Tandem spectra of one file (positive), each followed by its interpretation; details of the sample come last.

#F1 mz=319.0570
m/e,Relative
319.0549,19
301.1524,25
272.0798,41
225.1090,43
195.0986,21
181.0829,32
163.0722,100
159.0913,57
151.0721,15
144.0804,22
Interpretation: Low-mass fragments fit 159.0913 C10H11N2+, 144.0804 C10H10N+. No confident formula. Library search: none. Retention 199 s.

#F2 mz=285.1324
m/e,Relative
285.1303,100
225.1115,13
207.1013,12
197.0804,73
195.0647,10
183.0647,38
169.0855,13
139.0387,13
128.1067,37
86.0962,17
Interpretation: Precursor loses C2H4O2 to 225.1115. Low-mass fragments fit 139.0387 C7H7O3+, 128.1067 C7H14NO+, 86.0962 C5H12N+. No confident formula. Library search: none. Retention 201 s.

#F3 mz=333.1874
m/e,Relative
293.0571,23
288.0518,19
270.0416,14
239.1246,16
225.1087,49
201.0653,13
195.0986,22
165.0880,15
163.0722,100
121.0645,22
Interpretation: [M+H]+ of C12H24N6O5; a weak lead is COCNc1nc(N(CO)COC)nc(N(COC)COC)n1 or something close to it. Estimated probability 0.51. Retention 201 s.
Assigned peaks: 239.1246 C9H15N6O2+ loss of C3H10O3 | 165.0880 C6H9N6+ loss of C6H16O5 | 163.0722 C6H7N6+ loss of C6H18O5 | 121.0645 C8H9O+
Structure candidates for C12H24N6O5 [M+H]+, most likely first: 0.07 COCNc1nc(N(CO)COC)nc(N(COC)COC)n1 | 0.06 COCN(COC)c1nc(NCO)nc(N(COC)COC)n1 | 0.87 other

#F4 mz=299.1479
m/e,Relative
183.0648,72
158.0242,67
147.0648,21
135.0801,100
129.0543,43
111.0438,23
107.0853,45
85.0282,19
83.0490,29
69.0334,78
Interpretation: Ion C15H23O6+, likely [M+H]+ of C15H22O6; structure open. Estimated probability 0.80. Retention 202 s.
Assigned peaks: 183.0648 C9H11O4+ loss of C6H12O2 | 147.0648 C6H11O4+ loss of C9H12O2 | 135.0801 C9H11O+ loss of C6H12O5 | 129.0543 C6H9O3+ loss of C9H14O3 | 111.0438 C6H7O2+ loss of C9H16O4 | 107.0853 C8H11+ loss of C7H12O6 | 85.0282 C4H5O2+ | 83.0490 C5H7O+ | 69.0334 C4H5O+
Structure candidates for C15H22O6 [M+H]+, most likely first: 0.20 Cc1ccc(C2OC(CO)C(O)C(C(O)CO)O2)cc1C | 0.05 Cc1ccc(C2OCC(O)C(C(O)C(O)CO)O2)cc1C | 0.75 other

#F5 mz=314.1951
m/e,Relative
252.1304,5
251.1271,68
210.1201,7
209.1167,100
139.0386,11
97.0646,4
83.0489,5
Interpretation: Ion C16H28NO5+, likely [M+NH4]+ of C16H24O5; structure open. Estimated probability 0.83. Retention 202 s.
Assigned peaks: 251.1271 C14H19O4+ loss of C2H9NO | 209.1167 C12H17O3+ loss of C4H11NO2 | 139.0386 C7H7O3+ loss of C9H21NO2 | 97.0646 C6H9O+ | 83.0489 C5H7O+

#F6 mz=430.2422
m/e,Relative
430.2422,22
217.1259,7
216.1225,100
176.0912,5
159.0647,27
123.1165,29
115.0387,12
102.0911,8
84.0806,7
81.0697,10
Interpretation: [M+H]+ of C21H35NO8, probably COC(=O)CCC(=O)OCCN1C(C)(C)CC(OC(=O)CCC(=O)OC)CC1(C)C. Likely class: Carboxylic acids and derivatives. Estimated probability 0.78. Retention 202 s.
Assigned peaks: 430.2422 precursor | 216.1225 C10H18NO4+ | 176.0912 C7H14NO4+ | 159.0647 C7H11O4+ (piece *CCOC(=O)CCC(=O)OC) | 123.1165 C9H15+ | 115.0387 C5H7O3+ (piece *C(=O)CCC(=O)OC) | 102.0911 C5H12NO+ | 84.0806 C5H10N+ tetrahydropyridinium (piperidine type) | 81.0697 C6H9+
Structure candidates for C21H35NO8 [M+H]+, most likely first: 0.78 COC(=O)CCC(=O)OCCN1C(C)(C)CC(OC(=O)CCC(=O)OC)CC1(C)C | 0.22 other

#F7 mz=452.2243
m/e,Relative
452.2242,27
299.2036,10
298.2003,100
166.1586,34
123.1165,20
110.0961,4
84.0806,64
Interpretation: Tentatively COC(=O)CCC(=O)OCCN1C(C)(C)CC(OC(=O)CCC(=O)OC)CC1(C)C (C21H35NO8, [M+Na]+). Estimated probability 0.52. Retention 203 s.
Assigned peaks: 452.2242 precursor | 298.2003 C16H28NO4+ loss of C5H7NaO4 | 166.1586 C11H20N+ | 123.1165 C9H15+ | 110.0961 C7H12N+ | 84.0806 C5H10N+
Structure candidates for C21H35NO8 [M+Na]+, most likely first: 0.52 COC(=O)CCC(=O)OCCN1C(C)(C)CC(OC(=O)CCC(=O)OC)CC1(C)C | 0.48 other

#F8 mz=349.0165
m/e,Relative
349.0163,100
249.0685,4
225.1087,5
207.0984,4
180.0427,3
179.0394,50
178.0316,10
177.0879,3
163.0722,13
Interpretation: Best ion formula, uncertain: C17H11ClN2NaOS+. A better scan would help confirm this. Estimated probability 0.73. Retention 204 s.
Assigned peaks: 349.0163 precursor | 179.0394 C9H9NOS+• | 178.0316 C9H8NOS+ loss of C8H3ClNNa
Structure candidates for C17H11ClN2OS [M+Na]+, most likely first: 0.24 N#CC(=C(O)C(Cl)c1ccccc1)c1nc2ccccc2s1 | 0.05 N#CC(C(=O)C(Cl)c1ccccc1)c1nc2ccccc2s1 | 0.71 other

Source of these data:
Organism: Alternaria
Instrument: Q Exactive
Extract: ethyl acetate
Material: fungal culture extract
Method: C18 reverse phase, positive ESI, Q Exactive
Time: 3 weeks
Data set: Chemical and Genetic Fungal Diversity
Accession: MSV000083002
